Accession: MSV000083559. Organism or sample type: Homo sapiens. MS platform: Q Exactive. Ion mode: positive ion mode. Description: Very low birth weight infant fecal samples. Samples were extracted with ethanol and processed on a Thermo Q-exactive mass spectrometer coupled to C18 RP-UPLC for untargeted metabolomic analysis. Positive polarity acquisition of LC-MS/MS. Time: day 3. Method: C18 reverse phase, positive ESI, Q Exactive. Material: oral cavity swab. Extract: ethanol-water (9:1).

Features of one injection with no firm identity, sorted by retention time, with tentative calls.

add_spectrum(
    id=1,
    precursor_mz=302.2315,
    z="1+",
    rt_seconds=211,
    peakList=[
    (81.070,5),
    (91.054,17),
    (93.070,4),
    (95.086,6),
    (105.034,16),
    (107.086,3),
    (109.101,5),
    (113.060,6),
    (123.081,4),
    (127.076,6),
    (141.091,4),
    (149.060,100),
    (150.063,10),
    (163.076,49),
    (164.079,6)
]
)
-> Small ions: 95.086 C7H11+, 91.054 C7H7+. Commonly read as 91.054 (benzyl or tropylium), though other structures fit. Formula candidates: C16H32NO4+ 0.45.

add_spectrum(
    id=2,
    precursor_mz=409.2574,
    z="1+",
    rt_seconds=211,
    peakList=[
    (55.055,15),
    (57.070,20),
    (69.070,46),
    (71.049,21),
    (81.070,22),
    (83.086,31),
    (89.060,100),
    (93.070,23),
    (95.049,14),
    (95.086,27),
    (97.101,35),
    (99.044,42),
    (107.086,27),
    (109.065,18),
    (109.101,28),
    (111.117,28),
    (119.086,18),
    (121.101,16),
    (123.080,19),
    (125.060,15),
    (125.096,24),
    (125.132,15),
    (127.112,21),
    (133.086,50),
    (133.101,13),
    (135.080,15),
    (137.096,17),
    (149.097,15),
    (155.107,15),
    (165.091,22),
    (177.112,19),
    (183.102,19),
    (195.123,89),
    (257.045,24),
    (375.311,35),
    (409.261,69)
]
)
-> Small ions: 125.132 C9H17+, 121.101 C9H13+, 119.086 C9H11+, 111.117 C8H15+, 109.101 C8H13+, 107.086 C8H11+, 97.101 C7H13+, 95.086 C7H11+, 93.070 C7H9+, 89.060 C4H9O2+, 83.086 C6H11+, 81.070 C6H9+, 69.070 C5H9+, 57.070 C4H9+, 55.055 C4H7+. Commonly read as 89.060 (polyethylene glycol unit), though other structures fit. Formula candidates: C23H37O6+ 0.25.

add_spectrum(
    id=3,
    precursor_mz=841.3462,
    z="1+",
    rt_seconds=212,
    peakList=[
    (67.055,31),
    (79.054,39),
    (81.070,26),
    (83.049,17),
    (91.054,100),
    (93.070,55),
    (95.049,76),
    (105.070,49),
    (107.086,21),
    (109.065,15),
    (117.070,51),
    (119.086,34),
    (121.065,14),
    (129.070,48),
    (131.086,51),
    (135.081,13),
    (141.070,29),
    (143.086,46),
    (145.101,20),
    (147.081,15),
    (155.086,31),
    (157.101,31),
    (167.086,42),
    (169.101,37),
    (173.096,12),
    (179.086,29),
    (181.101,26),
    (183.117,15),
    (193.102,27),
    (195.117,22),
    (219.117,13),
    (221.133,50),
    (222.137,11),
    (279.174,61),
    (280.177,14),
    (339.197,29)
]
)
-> Small ions: 157.101 C12H13+, 155.086 C12H11+, 145.101 C11H13+, 143.086 C11H11+, 141.070 C11H9+, 131.086 C10H11+, 129.070 C10H9+, 119.086 C9H11+, 117.070 C9H9+, 107.086 C8H11+, 105.070 C8H9+, 93.070 C7H9+, 91.054 C7H7+, 81.070 C6H9+, 79.054 C6H7+, 67.055 C5H7+. Commonly read as 91.054 (benzyl or tropylium), though other structures fit.

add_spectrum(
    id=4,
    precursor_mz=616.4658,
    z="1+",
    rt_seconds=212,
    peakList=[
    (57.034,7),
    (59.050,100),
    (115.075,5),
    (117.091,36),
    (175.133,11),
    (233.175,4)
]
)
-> Likely PPG (10), CC(O)COC(C)COC(C)COC(C)COC(C)COC(C)COC(C)COC(C)COC(C)COC(C)CO (C30H62O11, [M+NH4]+).
Annotated peaks: m/z 175.133 C9H19O3+ | m/z 117.091 C6H13O2+ | m/z 115.075 C6H11O2+ | m/z 59.050 C3H7O+ | m/z 57.034 C3H5O+
Possible structures for C30H62O11 [M+NH4]+ (probability): PPG (10), CC(O)COC(C)COC(C)COC(C)COC(C)COC(C)COC(C)COC(C)COC(C)COC(C)CO: 0.81 | CC(O)COC(C)COC(C)COC(C)COC(C)COCC(C)OCC(C)OCC(C)OCC(C)OCC(C)O: 0.06 | not listed: 0.13

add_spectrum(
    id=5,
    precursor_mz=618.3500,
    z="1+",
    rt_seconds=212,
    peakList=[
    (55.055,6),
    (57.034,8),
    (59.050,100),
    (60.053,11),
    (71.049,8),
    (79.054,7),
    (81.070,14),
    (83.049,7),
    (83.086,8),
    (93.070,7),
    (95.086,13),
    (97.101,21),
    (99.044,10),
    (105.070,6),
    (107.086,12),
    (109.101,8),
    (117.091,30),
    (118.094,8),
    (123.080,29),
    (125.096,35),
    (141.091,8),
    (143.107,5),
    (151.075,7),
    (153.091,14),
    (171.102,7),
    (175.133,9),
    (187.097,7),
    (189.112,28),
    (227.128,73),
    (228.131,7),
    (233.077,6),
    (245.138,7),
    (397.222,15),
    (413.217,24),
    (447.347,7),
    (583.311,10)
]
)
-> Ion formula probably C30H52NO12+. This ion alone may not settle the call.
Annotated peaks: m/z 583.311 C30H47O11+ | m/z 447.347 C28H47O4+ | m/z 413.217 C21H33O8+ | m/z 397.222 C21H33O7+ | m/z 245.138 C12H21O5+ | m/z 227.128 C12H19O4+ | m/z 189.112 C9H17O4+ | m/z 187.097 C9H15O4+ | m/z 175.133 C9H19O3+ | m/z 171.102 C9H15O3+ | m/z 153.091 C9H13O2+ | m/z 151.075 C9H11O2+ | m/z 143.107 C8H15O2+ | m/z 141.091 C8H13O2+ | m/z 125.096 C8H13O+ | m/z 117.091 C6H13O2+ | m/z 109.101 C8H13+ | m/z 107.086 C8H11+ | m/z 105.070 C8H9+ | m/z 99.044 C5H7O2+ | m/z 97.101 C7H13+ | m/z 95.086 C7H11+ | m/z 93.070 C7H9+ | m/z 83.086 C6H11+ | m/z 83.049 C5H7O+ | m/z 81.070 C6H9+ | m/z 79.054 C6H7+ | m/z 71.049 C4H7O+ | m/z 59.050 C3H7O+ | m/z 57.034 C3H5O+ | m/z 55.055 C4H7+

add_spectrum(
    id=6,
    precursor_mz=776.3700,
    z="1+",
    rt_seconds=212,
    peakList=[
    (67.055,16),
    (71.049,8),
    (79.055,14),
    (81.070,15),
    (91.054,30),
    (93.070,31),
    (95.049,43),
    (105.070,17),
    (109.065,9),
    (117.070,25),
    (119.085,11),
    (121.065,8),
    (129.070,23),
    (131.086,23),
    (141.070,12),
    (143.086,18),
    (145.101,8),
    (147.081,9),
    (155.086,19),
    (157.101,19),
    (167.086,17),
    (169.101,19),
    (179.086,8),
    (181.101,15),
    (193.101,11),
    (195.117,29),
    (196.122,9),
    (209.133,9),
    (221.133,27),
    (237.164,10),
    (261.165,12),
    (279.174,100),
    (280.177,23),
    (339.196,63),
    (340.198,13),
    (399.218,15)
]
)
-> Likely formula C36H54O17 ([M+NH4]+, ion C36H58NO17+).
Annotated peaks: m/z 399.218 C24H31O5+ | m/z 339.196 C22H27O3+ | m/z 279.174 C20H23O+ | m/z 261.165 C20H21+ | m/z 237.164 C18H21+ | m/z 221.133 C17H17+ | m/z 209.133 C16H17+ | m/z 195.117 C15H15+ | m/z 193.101 C15H13+ | m/z 181.101 C14H13+ | m/z 179.086 C14H11+ | m/z 169.101 C13H13+ | m/z 167.086 C13H11+ | m/z 157.101 C12H13+ | m/z 155.086 C12H11+ | m/z 147.081 C10H11O+ | m/z 145.101 C11H13+ | m/z 143.086 C11H11+ | m/z 141.070 C11H9+ | m/z 131.086 C10H11+ | m/z 129.070 C10H9+ | m/z 121.065 C8H9O+ | m/z 119.085 C9H11+ | m/z 117.070 C9H9+ | m/z 109.065 C7H9O+ | m/z 105.070 C8H9+ | m/z 95.049 C6H7O+ | m/z 93.070 C7H9+ | m/z 91.054 C7H7+ | m/z 81.070 C6H9+ | m/z 79.055 C6H7+ | m/z 71.049 C4H7O+ | m/z 67.055 C5H7+

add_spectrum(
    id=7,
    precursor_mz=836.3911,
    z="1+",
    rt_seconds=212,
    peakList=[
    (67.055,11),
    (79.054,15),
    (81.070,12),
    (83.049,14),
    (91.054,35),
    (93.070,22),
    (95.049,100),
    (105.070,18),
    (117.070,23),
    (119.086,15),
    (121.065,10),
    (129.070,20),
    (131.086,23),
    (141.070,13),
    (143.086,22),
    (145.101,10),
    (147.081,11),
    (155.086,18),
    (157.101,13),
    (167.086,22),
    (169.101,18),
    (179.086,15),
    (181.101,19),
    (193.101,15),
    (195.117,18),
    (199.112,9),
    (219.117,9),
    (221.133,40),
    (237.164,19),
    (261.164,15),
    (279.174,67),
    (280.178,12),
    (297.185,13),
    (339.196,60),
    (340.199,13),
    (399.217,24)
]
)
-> Small ions: 157.101 C12H13+, 155.086 C12H11+, 145.101 C11H13+, 143.086 C11H11+, 141.070 C11H9+, 131.086 C10H11+, 129.070 C10H9+, 119.086 C9H11+, 117.070 C9H9+, 105.070 C8H9+, 93.070 C7H9+, 91.054 C7H7+, 81.070 C6H9+, 79.054 C6H7+, 67.055 C5H7+. Commonly read as 91.054 (benzyl or tropylium), though other structures fit.

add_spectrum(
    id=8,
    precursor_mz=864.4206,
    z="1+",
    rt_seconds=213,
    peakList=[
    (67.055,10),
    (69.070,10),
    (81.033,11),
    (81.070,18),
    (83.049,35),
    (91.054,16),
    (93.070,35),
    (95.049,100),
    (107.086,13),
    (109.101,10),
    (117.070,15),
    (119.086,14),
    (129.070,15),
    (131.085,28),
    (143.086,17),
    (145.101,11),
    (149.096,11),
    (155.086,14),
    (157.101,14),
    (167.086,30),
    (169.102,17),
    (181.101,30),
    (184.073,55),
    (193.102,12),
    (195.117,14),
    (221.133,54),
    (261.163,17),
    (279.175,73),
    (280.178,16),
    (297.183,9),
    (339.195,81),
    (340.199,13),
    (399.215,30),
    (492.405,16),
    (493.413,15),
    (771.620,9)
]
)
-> Small ions: 169.102 C13H13+, 155.086 C12H11+, 145.101 C11H13+, 143.086 C11H11+, 129.070 C10H9+, 119.086 C9H11+, 109.101 C8H13+, 107.086 C8H11+, 93.070 C7H9+, 91.054 C7H7+, 81.070 C6H9+, 69.070 C5H9+, 67.055 C5H7+. Commonly read as 91.054 (benzyl or tropylium), though other structures fit.
